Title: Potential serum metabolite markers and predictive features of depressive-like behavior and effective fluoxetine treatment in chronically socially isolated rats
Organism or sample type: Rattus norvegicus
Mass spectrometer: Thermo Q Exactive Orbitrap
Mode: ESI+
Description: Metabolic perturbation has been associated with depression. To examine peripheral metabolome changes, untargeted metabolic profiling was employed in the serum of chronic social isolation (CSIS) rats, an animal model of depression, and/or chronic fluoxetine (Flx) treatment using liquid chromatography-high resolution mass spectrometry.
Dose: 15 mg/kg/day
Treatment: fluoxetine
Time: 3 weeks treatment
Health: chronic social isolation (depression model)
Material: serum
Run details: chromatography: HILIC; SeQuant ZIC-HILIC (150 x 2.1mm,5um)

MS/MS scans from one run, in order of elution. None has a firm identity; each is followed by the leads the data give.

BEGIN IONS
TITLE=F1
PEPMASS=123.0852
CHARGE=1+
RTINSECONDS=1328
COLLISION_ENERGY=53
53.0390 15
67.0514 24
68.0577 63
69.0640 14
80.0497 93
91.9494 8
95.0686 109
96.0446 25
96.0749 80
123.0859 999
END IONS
Losses from the precursor: HCN to 96.0749.

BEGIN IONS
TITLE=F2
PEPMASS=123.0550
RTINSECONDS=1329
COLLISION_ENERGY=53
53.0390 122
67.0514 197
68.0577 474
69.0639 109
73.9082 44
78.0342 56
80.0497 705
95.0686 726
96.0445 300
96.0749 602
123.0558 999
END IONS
The ion is C6H7N2O+. The spectrum may be mixed.

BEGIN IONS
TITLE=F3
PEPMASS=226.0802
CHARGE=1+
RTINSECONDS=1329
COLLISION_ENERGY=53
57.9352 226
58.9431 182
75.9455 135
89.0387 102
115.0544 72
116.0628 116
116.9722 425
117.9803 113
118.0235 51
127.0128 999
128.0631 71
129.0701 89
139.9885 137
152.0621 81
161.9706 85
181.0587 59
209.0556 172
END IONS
The ion is C12H15ClNO+. What was isolated is the M+2 isotope of that ion.

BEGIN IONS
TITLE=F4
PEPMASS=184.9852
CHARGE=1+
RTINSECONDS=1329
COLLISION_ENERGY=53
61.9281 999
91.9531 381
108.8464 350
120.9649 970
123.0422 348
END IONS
Likely inorganic or metal-containing ion.

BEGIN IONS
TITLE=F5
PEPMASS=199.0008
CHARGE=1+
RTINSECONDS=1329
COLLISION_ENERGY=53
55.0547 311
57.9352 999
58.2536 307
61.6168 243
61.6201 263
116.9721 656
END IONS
Likely inorganic or metal-containing ion. This scan alone may not settle the call.

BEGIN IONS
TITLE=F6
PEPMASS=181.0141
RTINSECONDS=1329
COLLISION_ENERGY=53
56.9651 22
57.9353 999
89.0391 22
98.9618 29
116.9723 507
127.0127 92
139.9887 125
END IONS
Likely inorganic or metal-containing ion. The spectrum may be mixed.

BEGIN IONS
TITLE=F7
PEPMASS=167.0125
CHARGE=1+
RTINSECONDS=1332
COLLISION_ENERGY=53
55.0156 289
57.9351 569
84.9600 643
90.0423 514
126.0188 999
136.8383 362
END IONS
Likely inorganic or metal-containing ion. This scan alone may not settle the call.

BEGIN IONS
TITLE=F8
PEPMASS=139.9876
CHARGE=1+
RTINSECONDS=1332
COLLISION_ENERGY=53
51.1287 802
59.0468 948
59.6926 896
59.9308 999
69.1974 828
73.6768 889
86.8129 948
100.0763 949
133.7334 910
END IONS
Likely inorganic or metal-containing ion. This scan alone may not settle the call.

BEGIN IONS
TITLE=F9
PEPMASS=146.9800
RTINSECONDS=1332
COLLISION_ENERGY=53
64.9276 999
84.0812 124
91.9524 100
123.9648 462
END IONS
Likely inorganic or metal-containing ion.

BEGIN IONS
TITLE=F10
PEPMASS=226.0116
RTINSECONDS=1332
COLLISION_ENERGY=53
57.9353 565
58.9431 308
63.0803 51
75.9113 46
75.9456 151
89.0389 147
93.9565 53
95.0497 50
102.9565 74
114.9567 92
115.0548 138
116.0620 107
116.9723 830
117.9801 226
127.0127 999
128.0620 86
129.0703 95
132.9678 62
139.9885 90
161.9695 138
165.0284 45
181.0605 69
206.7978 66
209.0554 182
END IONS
Likely inorganic or metal-containing ion. The spectrum may be mixed.

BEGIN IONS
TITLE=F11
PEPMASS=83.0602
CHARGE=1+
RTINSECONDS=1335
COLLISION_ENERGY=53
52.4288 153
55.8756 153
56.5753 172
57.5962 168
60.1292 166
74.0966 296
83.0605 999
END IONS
The ion is C4H7N2+. This scan alone may not settle the call. Some main peaks are unassigned, so the spectrum may be mixed.

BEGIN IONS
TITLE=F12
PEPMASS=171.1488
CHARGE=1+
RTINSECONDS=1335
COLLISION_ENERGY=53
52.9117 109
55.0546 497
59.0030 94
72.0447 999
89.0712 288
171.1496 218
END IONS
C9H19N2O+; most likely C9H18N2O as [M+H]+. No structure assigned. Likely class: Organic carbonic acids and derivatives.
Possible structures for C9H18N2O [M+H]+ (probability): 3-Cyclohexyl-1,1-dimethylurea, CN(C)C(=O)NC1CCCCC1, p=28%; 1-Cyclohexyl-3-ethylurea, CCNC(=O)NC1CCCCC1, p=7%; something else, p=65%
Fragment ions: 55.0546 C4H7+; 72.0447 C3H6NO+; 89.0712 C3H9N2O+; 171.1496 C9H19N2O+ precursor

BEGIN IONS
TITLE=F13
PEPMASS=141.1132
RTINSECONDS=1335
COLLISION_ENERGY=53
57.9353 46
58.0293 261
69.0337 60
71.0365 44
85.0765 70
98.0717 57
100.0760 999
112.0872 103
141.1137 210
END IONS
The ion is C6H13N4+. Some main peaks are unassigned, so the spectrum may be mixed.

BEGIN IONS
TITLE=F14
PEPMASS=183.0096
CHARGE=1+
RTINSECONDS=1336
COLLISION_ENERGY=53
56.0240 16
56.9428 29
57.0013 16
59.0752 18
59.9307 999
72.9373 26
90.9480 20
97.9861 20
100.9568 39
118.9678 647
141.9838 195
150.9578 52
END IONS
Likely inorganic or metal-containing ion. The spectrum may be mixed.

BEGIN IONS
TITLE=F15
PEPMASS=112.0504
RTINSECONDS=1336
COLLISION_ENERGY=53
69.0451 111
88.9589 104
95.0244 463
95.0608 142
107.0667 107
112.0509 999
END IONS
Tentatively Cytosine, N=c1ccnc(O)[nH]1 or a related isomer (C4H5N3O, [M+H]+).
Possible structures for C4H5N3O [M+H]+ (probability): Cytosine, N=c1ccnc(O)[nH]1, p=48%; Imexon, NC1=NC(=O)N2CC12, p=4%; something else, p=48%
Fragment ions: 69.0451 C3H5N2+; 95.0244 C4H3N2O+; 112.0509 C4H6N3O+ precursor
